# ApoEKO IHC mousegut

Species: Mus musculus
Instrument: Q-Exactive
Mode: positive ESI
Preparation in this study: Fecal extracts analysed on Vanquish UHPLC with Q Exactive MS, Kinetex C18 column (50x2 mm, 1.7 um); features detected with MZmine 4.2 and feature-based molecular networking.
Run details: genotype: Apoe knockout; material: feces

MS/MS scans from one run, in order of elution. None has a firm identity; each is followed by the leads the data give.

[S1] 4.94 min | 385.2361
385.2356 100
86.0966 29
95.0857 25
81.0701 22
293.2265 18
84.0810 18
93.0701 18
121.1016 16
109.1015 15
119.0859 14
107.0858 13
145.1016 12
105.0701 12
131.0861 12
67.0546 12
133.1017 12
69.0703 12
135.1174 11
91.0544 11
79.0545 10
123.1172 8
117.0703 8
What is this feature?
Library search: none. Formula: undetermined. Small ions: 145.1016 C11H13+, 135.1174 C10H15+, 133.1017 C10H13+, 131.0861 C10H11+, 123.1172 C9H15+, 121.1016 C9H13+, 119.0859 C9H11+, 117.0703 C9H9+, 109.1015 C8H13+, 107.0858 C8H11+, 105.0701 C8H9+, 95.0857 C7H11+, 93.0701 C7H9+, 91.0544 C7H7+, 86.0966 C5H12N+, 84.0810 C5H10N+, 81.0701 C6H9+, 79.0545 C6H7+, 69.0703 C5H9+, 67.0546 C5H7+. Possible markers: 91.0544 (benzyl or tropylium), 86.0966 (leucine or isoleucine immonium), 84.0810 (lysine or pipecolate immonium).

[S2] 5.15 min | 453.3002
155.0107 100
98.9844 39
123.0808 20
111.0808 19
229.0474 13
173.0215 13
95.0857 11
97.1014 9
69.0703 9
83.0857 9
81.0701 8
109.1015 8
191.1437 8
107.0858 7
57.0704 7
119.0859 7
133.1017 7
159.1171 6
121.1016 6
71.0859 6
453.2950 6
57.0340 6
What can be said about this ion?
Best ion formula, uncertain: C29H41O4+. Another ion of the same compound would help confirm this. Much of the strong signal is not assigned to this ion.

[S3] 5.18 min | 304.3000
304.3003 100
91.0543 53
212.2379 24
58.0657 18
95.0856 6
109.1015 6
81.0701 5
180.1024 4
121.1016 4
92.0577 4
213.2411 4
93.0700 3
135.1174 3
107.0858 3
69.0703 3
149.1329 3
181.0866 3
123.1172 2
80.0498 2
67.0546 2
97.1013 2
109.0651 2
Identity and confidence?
Likely Benzododecinium, CCCCCCCCCCCC[N+](C)(C)Cc1ccccc1 or a close isomer (C21H38N, [M]+). Class: Benzene and substituted derivatives. (p = 0.88).
Chance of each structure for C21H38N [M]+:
Benzododecinium, CCCCCCCCCCCC[N+](C)(C)Cc1ccccc1, p=0.88
other, p=0.12
Assigned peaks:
304.3003 = C21H38N+ (precursor)
212.2379 = C14H30N+ loss of C7H8
149.1329 = C11H17+
135.1174 = C10H15+
123.1172 = C9H15+
121.1016 = C9H13+
109.1015 = C8H13+
107.0858 = C8H11+
95.0856 = C7H11+
93.0700 = C7H9+
91.0543 = C7H7+
81.0701 = C6H9+
80.0498 = C5H6N+
69.0703 = C5H9+
58.0657 = C3H8N+
